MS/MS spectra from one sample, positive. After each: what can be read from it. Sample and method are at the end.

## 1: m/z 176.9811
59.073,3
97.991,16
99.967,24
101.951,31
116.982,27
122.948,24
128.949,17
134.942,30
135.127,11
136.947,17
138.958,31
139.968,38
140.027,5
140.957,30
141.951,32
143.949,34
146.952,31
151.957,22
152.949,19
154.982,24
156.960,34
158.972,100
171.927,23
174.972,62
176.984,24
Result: Reads as inorganic or metal-containing ion. Eluted at 5.4 min.

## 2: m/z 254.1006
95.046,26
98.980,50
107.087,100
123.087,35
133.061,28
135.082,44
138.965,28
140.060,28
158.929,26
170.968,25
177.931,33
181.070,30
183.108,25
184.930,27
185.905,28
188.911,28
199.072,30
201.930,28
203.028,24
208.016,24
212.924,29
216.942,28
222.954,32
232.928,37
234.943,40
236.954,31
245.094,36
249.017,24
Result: Unassigned. Eluted at 5.7 min.

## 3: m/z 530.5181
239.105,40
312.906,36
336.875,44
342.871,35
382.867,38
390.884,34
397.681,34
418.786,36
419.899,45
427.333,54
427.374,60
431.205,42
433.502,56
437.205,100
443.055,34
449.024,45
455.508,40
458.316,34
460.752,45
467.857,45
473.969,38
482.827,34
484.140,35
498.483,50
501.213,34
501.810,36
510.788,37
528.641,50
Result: Reads as inorganic or metal-containing ion. Eluted at 5.9 min.

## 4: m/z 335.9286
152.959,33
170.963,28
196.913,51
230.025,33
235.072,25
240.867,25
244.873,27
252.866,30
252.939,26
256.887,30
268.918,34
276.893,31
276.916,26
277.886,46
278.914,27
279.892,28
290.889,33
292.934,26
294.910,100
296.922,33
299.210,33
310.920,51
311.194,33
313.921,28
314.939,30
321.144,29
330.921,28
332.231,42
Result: Reads as inorganic or metal-containing ion. Eluted at 6.2 min.

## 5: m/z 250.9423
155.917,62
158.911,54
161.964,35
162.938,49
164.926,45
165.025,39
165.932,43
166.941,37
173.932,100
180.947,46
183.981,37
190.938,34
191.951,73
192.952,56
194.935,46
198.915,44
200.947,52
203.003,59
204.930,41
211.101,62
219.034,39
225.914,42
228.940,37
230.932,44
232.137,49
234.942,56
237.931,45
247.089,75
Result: Reads as inorganic or metal-containing ion. Eluted at 6.7 min.

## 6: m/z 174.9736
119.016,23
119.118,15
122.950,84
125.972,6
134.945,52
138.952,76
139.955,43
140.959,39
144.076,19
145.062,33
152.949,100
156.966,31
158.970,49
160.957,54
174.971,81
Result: Reads as inorganic or metal-containing ion. Eluted at 6.8 min.

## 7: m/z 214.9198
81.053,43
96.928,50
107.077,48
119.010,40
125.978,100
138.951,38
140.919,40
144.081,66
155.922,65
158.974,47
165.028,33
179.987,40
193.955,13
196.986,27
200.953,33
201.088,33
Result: Reads as inorganic or metal-containing ion. Eluted at 6.9 min.

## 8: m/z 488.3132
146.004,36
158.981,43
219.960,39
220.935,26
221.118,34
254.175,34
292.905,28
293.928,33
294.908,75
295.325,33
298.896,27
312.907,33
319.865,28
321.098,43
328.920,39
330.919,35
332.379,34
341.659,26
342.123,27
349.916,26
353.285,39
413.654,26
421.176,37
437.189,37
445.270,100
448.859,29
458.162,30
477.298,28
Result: Best ion formula, uncertain: C23H48NNaO6P+. A better scan would help confirm this. Some main peaks are unassigned, so the spectrum may be mixed. Eluted at 7.0 min.

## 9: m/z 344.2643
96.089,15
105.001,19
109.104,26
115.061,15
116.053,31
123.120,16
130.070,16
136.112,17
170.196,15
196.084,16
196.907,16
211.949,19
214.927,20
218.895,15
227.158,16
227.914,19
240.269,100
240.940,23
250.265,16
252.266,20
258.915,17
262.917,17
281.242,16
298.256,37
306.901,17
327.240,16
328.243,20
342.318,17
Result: Formula candidates: C19H38NO2S+ 0.24. Eluted at 7.1 min.

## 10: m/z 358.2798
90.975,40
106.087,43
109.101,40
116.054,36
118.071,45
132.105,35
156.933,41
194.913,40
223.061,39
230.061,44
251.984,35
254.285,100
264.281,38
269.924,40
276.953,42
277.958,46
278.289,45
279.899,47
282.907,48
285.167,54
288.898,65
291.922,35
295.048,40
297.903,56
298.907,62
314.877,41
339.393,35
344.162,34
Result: Not annotated. Eluted at 7.5 min.

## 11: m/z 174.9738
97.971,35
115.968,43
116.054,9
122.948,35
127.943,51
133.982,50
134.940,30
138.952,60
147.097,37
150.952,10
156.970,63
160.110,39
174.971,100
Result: Reads as inorganic or metal-containing ion. Eluted at 7.5 min.

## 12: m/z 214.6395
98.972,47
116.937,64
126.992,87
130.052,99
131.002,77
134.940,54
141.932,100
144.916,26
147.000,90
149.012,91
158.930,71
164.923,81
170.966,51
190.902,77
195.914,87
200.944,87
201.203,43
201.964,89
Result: Reads as inorganic or metal-containing ion. Eluted at 7.6 min.

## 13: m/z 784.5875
146.984,5
182.895,6
184.075,100 C5H15NO4P+
185.078,18
366.141,4
385.891,3
390.868,5
417.333,5
520.341,3
522.372,4 C30H53NO4P+
523.146,4
577.559,3
596.781,3
599.531,4
601.521,13 C39H69O4+
631.790,4
645.606,4
653.213,4
659.480,6
683.615,3
703.057,4
704.953,3
735.324,4
743.067,5
781.550,4
782.593,7
782.802,4
784.586,11 C44H83NO8P+ (precursor)
Result: C44H83NO8P+; most likely C44H82NO8P as [M+H]+. No structure assigned. Eluted at 7.9 min.

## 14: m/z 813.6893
107.967,6
138.056,7 C7H8NO2+
146.983,9
184.075,100 C5H15NO4P+
185.073,7
189.160,6 C9H21N2O2+
207.999,24
215.064,7
240.257,8
339.294,6
526.324,7
542.764,7
554.257,10
605.579,10
606.550,7
612.771,6
622.733,8
628.525,6
651.404,6
654.786,9
664.257,7
679.428,6
690.203,7
708.720,6
710.682,7
718.769,7
755.509,6
810.615,9
Result: Likely the lipid SM 42:2;O2 (C47H93N2O6P, [M+H]+). Eluted at 7.9 min.

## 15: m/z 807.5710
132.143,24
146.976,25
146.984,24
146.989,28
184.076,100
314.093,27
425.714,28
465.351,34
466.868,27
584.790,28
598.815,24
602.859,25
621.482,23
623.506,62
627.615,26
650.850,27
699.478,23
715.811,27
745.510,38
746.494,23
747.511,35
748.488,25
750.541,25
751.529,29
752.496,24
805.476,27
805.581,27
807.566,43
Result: Best ion formula, uncertain: C45H80N2O8P+. Eluted at 8.1 min.

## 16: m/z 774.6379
184.073,100 C9H12O4+•
185.078,13
253.154,7
269.198,5
307.312,7
385.269,13
385.295,7
386.288,9
433.191,6
551.034,6
563.815,6
602.249,5
624.522,6
625.896,6
627.749,5
636.556,6
652.786,5
660.298,6
661.710,6
697.732,7
700.052,6
723.975,6
737.711,6
770.646,7
771.594,7
772.608,7
772.778,7
774.635,6 C44H89NO7P+ (precursor)
Result: Best ion formula, uncertain: C44H89NO7P+. A better scan would help confirm this. Eluted at 8.1 min.

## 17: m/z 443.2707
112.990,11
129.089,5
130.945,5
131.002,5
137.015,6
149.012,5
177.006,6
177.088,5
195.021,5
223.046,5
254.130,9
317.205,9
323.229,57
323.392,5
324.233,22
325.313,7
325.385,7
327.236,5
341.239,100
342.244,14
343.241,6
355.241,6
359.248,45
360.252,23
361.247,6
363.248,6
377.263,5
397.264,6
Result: Formula candidates: C21H39N4O4S+ 0.09. Eluted at 8.4 min.

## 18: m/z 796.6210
146.986,4 C4H4O4P+
168.074,4
184.075,100
185.078,4
203.179,6
354.240,6
355.894,4
362.298,5
437.198,7
438.205,5
464.823,5
558.450,5
591.593,5 C43H75+
592.568,6
611.549,5
613.796,5
653.567,7
664.775,5
673.284,5
676.671,6
708.768,6
726.430,5
735.542,11
737.481,4
737.523,7
793.593,5
794.603,18
796.628,18 C44H88NNaO7P+ (precursor)
Result: Best ion formula, uncertain: C44H88NNaO7P+. Another ion of the same compound would help confirm this. Eluted at 8.5 min.

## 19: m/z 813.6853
104.108,6 C5H14NO+
184.075,100 C5H15NO4P+
185.077,14
207.997,12
209.004,5
274.092,6
336.927,8
337.262,6
341.302,5
456.294,5
478.921,6
567.275,5
627.600,5
628.561,7
641.627,5 C44H81O2+
642.248,6
648.101,6
656.707,5 C46H90N+
659.229,4
659.720,5 C45H91N2+
668.727,5
677.712,5
684.498,8
743.564,8
768.408,6
768.607,5
806.533,6
810.595,12
Result: C47H94N2O6P+; most likely C47H93N2O6P as [M+H]+. No structure assigned. A better scan would help confirm this. Eluted at 8.6 min.

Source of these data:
Organism: Homo sapiens
MS platform: maXis
Preparation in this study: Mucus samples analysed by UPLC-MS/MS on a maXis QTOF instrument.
Sample: material: sinus mucus
Dataset: CF sinusitis samples
Tags: cystic fibrosis, sinusitis, sputum
Repository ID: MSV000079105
